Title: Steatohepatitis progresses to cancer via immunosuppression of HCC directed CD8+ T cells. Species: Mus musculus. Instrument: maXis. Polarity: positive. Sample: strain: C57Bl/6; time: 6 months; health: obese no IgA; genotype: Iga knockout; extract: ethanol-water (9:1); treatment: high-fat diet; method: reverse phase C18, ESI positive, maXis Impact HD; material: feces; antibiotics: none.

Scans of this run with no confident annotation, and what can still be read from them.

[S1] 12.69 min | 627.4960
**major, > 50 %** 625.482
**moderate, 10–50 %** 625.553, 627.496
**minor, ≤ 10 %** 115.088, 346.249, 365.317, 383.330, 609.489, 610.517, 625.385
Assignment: Tentative composition C38H68NaO5+. This ion alone may not settle the call.

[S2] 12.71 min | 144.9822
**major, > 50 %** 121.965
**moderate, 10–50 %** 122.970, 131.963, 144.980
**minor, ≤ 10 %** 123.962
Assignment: Likely inorganic or metal-containing ion. (p = 0.80)

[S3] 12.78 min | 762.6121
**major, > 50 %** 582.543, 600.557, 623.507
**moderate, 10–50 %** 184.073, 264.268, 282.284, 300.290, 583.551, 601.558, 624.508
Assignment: Losses from the precursor: C6H10O5 to 600.557. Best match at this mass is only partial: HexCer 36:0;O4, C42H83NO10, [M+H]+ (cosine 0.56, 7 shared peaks). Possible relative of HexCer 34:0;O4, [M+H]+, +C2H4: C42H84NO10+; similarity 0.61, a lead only.

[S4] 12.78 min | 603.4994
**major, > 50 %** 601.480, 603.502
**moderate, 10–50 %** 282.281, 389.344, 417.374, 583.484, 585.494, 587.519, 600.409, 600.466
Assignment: The ion is C38H67O5+.

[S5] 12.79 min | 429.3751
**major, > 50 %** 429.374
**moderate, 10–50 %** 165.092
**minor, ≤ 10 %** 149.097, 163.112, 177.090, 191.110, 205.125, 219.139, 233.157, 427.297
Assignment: The ion is C29H49O2+. This scan alone may not settle the call. (p = 0.95).
Fragment ions: 163.112: C11H15O+; 165.092: C10H13O2+; 177.090: C11H13O2+; 429.374: C29H49O2+ (precursor)

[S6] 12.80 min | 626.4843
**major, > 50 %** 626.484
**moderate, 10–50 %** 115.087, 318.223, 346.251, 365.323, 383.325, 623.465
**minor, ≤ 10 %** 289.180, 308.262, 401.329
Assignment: Fragments with one fitting formula: 115.087 C5H11N2O+.

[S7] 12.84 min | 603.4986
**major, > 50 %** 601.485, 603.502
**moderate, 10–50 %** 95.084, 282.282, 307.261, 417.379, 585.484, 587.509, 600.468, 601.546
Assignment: Losses from the precursor: H2O to 585.484.

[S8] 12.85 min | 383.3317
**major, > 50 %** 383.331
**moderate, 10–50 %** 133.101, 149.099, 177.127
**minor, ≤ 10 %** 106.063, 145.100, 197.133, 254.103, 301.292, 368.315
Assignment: Tentative composition C27H43O+.

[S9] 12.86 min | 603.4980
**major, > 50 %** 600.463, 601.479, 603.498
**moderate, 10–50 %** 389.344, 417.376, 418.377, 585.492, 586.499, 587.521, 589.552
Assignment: Tentative composition C38H67O5+.

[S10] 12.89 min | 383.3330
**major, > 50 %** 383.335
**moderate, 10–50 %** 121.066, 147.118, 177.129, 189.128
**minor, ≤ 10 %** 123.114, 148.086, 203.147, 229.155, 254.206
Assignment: No annotation.

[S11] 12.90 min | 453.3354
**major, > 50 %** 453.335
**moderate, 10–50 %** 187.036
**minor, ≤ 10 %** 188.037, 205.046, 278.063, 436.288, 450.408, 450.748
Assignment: Tentative composition C30H45O3+. This scan alone may not settle the call.

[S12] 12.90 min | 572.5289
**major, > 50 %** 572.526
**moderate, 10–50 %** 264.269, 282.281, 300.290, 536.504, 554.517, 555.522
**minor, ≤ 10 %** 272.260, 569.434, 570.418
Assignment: C34H70NO5+; most likely C34H69NO5 as [M+H]+. No structure assigned. This scan alone may not settle the call. (p = 0.71).
Fragment ions: 264.269: C18H34N+; 300.290: C18H38NO2+; 536.504: C34H66NO3+; 554.517: C34H68NO4+; 572.526: C34H70NO5+ (precursor)

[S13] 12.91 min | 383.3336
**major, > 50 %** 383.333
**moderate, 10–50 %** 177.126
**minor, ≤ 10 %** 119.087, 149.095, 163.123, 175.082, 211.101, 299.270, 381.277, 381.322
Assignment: Fragments with one fitting formula: 163.123 C10H15N2+.

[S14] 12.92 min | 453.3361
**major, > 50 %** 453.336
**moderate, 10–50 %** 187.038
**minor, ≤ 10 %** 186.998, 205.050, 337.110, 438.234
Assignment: Tentative composition C30H45O3+. This scan alone may not settle the call. (p = 0.75).
Fragment ions: 187.038: C11H7O3+; 453.336: C30H45O3+ (precursor)

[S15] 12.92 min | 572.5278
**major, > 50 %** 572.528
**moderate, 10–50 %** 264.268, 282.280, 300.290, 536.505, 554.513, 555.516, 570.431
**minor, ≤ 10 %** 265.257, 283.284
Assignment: C34H70NO5+; most likely C34H69NO5 as [M+H]+. No structure assigned. This scan alone may not settle the call. (p = 0.71).
Fragment ions: 264.268: C18H34N+; 282.280: C18H36NO+; 300.290: C18H38NO2+; 536.505: C34H66NO3+; 554.513: C34H68NO4+; 572.528: C34H70NO5+ (precursor)

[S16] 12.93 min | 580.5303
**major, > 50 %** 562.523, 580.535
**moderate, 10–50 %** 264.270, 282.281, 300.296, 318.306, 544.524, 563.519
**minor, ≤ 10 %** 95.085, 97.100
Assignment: Fragments with one fitting formula: 97.100 C7H13+, 95.085 C7H11+.

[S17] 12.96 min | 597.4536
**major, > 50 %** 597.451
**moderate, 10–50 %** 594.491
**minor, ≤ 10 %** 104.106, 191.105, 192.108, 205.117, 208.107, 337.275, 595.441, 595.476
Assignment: Fragments with one fitting formula: 104.106 C5H14NO+.

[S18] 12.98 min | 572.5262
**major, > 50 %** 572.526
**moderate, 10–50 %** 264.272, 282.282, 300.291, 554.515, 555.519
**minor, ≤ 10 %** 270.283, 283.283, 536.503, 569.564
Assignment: Tentatively the lipid Cer 34:0;O4 (C34H69NO5, [M+H]+). This scan alone may not settle the call. (p = 0.68).
Fragment ions: 536.503: C34H66NO3+; 554.515: C34H68NO4+; 572.526: C34H70NO5+ (precursor)

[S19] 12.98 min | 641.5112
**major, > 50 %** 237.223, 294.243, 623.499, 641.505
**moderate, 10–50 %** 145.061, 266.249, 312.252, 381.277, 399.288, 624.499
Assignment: C36H69N2O7+; most likely C36H68N2O7 as [M+H]+. No structure assigned. Likely class: Carboxylic acids and derivatives. (p = 0.98).
Ranked candidates for C36H68N2O7 [M+H]+: Topostin D (D640), CCCCCCCCCCCCCC(CC(=O)NCC(=O)NC(CO)C(=O)O)OC(=O)CCCCCCCCCCCC(C)C 14%; CC(C)CCCCCCCCCCCC(=O)OC(CCCCCCCCCCC(C)C)CC(=O)NCC(=O)NC(CO)C(=O)O 14%; NAGlySer 15:0/16:0, CCCCCCCCCCCCCCC(=O)OC(CCCCCCCC)CCCCCCC(=O)NCC(=O)NC(CO)C(=O)O 4%; something else 68%
Fragment ions: 145.061: C5H9N2O3+; 266.249: C17H32NO+; 294.243: C18H32NO2+; 312.252: C18H34NO3+; 623.499: C36H67N2O6+; 641.505: C36H69N2O7+ (precursor)

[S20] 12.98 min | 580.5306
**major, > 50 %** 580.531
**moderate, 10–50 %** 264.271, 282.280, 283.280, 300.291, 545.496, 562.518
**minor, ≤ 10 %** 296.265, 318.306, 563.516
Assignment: The ion is C36H70NO4+.

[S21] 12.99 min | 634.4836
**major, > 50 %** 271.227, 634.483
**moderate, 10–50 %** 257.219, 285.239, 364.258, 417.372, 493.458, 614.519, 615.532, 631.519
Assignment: Tentative composition C34H69NO7P+.

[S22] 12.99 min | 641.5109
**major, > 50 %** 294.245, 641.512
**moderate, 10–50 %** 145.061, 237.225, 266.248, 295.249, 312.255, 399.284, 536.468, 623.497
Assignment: The ion is C36H69N2O7+. Likely class: Carboxylic acids and derivatives. (p = 1.00).
Fragment ions: 145.061: C5H9N2O3+; 266.248: C17H32NO+; 312.255: C18H34NO3+; 399.284: C21H39N2O5+; 536.468: C33H62NO4+; 623.497: C36H67N2O6+; 641.512: C36H69N2O7+ (precursor)

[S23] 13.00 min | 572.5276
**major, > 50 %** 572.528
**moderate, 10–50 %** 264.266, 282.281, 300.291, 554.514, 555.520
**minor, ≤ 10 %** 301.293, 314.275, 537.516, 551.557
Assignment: C34H70NO5+; most likely C34H69NO5 as [M+H]+. No structure assigned. This scan alone may not settle the call. (p = 0.70).
Fragment ions: 282.281: C18H36NO+; 300.291: C18H38NO2+; 554.514: C34H68NO4+; 572.528: C34H70NO5+ (precursor)

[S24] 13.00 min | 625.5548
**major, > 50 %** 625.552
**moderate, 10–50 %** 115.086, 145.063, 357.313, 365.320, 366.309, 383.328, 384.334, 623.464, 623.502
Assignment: Tentatively NAOrn 15:0/17:0, CCCCCCCCCCCCCCC(=O)OC(CCCCCCCC)CCCCCCCC(=O)NC(CCCN)C(=O)O or a related isomer (C37H72N2O5, [M+H]+).

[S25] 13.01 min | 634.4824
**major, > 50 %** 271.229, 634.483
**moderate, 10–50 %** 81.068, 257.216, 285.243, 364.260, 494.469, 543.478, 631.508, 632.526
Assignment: Tentative composition C34H69NO7P+.

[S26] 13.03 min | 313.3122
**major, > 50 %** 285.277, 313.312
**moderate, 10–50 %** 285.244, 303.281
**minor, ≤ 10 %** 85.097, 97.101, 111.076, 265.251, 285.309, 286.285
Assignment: Tentatively ethyl stearate, CCCCCCCCCCCCCCCCCC(=O)OCC or a related isomer (C20H40O2, [M+H]+). Likely class: Fatty Acyls. (p = 0.53).
Ranked candidates for C20H40O2 [M+H]+: ethyl stearate, CCCCCCCCCCCCCCCCCC(=O)OCC 53%; something else 47%
Fragment ions: 97.101: C7H13+; 265.251: C18H33O+; 285.277: C18H37O2+; 313.312: C20H41O2+ (precursor)

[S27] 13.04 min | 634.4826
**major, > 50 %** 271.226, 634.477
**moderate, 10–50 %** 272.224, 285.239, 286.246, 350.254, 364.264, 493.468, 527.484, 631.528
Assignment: Tentative composition C34H69NO7P+.

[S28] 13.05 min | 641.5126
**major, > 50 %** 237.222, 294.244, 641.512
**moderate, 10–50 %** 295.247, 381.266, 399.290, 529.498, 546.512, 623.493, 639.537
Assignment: Likely NAGlySer 15:0/16:0, CCCCCCCCCCCCCCC(=O)OC(CCCCCCCC)CCCCCCC(=O)NCC(=O)NC(CO)C(=O)O or a close isomer (C36H68N2O7, [M+H]+).

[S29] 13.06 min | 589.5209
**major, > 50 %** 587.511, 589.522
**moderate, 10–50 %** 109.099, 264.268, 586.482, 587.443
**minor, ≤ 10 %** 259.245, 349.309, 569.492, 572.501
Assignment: Tentative composition C38H69O4+. This scan alone may not settle the call. Much of the strong signal is not assigned to this ion.

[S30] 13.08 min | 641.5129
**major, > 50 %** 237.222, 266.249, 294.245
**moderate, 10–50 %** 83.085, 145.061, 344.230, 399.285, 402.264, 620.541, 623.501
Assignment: Tentative composition C36H69N2O7+.

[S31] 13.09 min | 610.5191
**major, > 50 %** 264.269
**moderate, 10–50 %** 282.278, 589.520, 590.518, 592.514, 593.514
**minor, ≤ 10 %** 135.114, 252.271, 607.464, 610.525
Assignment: Probably Cer 40:7;O2, C40H67NO3, as [M+H]+. (p = 0.75).
Fragment ions: 264.269: C18H34N+; 282.278: C18H36NO+; 593.514: C40H67NO2+•; 610.525: C40H68NO3+ (precursor)

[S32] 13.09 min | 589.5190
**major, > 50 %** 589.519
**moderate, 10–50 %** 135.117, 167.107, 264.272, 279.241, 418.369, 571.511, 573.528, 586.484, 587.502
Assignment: Tentative composition C38H69O4+. This scan alone may not settle the call.

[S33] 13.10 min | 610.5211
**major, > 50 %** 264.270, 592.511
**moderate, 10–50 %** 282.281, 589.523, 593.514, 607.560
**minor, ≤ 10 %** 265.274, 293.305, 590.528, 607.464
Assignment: Tentative composition C40H68NO3+.

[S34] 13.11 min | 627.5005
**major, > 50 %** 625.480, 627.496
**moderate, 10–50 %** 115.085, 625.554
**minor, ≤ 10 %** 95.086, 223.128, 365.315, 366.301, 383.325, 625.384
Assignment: Tentative composition C40H67O5+. This scan alone may not settle the call.
